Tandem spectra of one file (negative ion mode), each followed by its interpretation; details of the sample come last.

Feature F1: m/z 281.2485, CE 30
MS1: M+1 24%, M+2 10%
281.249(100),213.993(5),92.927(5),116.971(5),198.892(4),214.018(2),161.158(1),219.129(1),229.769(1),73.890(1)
Reads as inorganic or metal-containing ion. Retention 3.0 min.

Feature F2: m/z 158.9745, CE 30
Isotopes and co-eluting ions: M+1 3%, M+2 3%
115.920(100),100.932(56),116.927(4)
Reads as inorganic or metal-containing ion. Retention 2.9 min.

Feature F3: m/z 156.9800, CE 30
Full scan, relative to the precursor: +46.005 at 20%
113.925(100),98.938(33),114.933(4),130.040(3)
Reads as inorganic or metal-containing ion. Retention 3.2 min.

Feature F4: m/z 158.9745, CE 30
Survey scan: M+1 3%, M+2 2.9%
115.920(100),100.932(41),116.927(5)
Reads as inorganic or metal-containing ion. Retention 2.9 min.

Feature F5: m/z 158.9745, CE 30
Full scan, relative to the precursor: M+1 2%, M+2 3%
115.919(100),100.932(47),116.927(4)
Reads as inorganic or metal-containing ion. Retention 3.3 min.

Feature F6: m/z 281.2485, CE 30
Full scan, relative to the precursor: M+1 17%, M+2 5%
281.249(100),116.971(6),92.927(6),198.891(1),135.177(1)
Reads as inorganic or metal-containing ion. A better scan would help confirm this. Retention 2.8 min.

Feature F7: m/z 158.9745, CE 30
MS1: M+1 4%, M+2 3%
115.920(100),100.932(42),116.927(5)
Reads as inorganic or metal-containing ion. Retention 2.9 min.

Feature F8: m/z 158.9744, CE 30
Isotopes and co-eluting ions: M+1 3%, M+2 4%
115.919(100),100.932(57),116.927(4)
Reads as inorganic or metal-containing ion. Retention 3.1 min.

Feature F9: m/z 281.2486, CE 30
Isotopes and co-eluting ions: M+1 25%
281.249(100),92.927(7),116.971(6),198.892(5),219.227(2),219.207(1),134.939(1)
Reads as inorganic or metal-containing ion. A better scan would help confirm this. Retention 2.9 min.

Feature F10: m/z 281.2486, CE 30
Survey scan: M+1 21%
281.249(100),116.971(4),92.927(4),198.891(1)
Reads as inorganic or metal-containing ion. A better scan would help confirm this. Retention 2.7 min.

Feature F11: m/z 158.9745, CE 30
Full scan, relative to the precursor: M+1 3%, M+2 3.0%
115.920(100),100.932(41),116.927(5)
Reads as inorganic or metal-containing ion. Retention 3.0 min.

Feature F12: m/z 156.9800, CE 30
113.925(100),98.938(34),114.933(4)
Reads as inorganic or metal-containing ion. The spectrum may be mixed. Retention 3.1 min.

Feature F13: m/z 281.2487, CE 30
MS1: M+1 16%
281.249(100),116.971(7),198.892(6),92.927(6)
Ion formula probably C18H33O2-. Retention 2.8 min.

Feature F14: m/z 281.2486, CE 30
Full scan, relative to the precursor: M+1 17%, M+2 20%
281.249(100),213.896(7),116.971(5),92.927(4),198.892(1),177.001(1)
Reads as inorganic or metal-containing ion. Retention 3.2 min.

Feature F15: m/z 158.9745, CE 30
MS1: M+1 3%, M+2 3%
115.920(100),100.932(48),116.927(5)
Reads as inorganic or metal-containing ion. Retention 2.8 min.

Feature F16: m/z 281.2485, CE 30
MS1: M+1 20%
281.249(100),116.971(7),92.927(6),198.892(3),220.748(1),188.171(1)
Ion formula probably C18H33O2-. Retention 3.1 min.

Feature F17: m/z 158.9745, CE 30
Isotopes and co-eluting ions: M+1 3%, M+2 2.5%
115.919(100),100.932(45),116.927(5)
Reads as inorganic or metal-containing ion. Retention 3.0 min.

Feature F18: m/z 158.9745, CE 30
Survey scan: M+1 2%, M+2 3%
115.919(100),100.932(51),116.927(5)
Reads as inorganic or metal-containing ion. Retention 2.7 min.

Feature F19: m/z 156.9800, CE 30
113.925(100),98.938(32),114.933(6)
Reads as inorganic or metal-containing ion. The spectrum may be mixed. Retention 3.2 min.

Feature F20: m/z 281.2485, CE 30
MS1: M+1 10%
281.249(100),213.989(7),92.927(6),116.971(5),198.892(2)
Reads as inorganic or metal-containing ion. Retention 3.3 min.

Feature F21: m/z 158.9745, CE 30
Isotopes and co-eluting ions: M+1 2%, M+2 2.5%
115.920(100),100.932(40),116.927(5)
Reads as inorganic or metal-containing ion. Retention 2.7 min.

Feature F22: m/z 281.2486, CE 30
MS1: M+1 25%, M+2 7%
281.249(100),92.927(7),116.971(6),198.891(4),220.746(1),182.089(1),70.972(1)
Ion formula probably C18H33O2-. Retention 2.7 min.

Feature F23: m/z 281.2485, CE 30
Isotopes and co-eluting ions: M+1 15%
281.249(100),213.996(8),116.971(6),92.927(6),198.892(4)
Reads as inorganic or metal-containing ion. A better scan would help confirm this. Retention 3.2 min.

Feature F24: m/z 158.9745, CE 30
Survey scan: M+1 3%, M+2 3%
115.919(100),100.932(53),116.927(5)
Reads as inorganic or metal-containing ion. Retention 3.2 min.

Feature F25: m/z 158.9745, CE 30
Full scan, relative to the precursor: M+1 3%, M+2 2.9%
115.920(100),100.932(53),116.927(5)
Reads as inorganic or metal-containing ion. Retention 3.2 min.

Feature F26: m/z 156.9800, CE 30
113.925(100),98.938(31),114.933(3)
Reads as inorganic or metal-containing ion. The spectrum may be mixed. Retention 3.3 min.

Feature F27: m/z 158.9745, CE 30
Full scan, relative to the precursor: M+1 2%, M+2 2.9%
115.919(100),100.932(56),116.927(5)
Reads as inorganic or metal-containing ion. Retention 3.2 min.

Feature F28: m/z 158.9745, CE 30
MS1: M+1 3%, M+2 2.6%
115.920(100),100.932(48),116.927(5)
Reads as inorganic or metal-containing ion. Retention 2.8 min.

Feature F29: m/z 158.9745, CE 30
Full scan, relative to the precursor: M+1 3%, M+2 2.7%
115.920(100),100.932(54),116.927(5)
Reads as inorganic or metal-containing ion. Retention 3.0 min.

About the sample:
Source: Homo sapiens
MS platform: Thermo Q Exactive HF hybrid Orbitrap
Preparation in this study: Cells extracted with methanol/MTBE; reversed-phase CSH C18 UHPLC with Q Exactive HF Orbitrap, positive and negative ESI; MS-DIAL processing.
Sample metadata: method: reversed phase C18, negative mode; time: 12 days; material: iPSC-derived cardiomyocytes; genotype: wild type; treatment: fatty acid supplementation; mass range: lowmz
Data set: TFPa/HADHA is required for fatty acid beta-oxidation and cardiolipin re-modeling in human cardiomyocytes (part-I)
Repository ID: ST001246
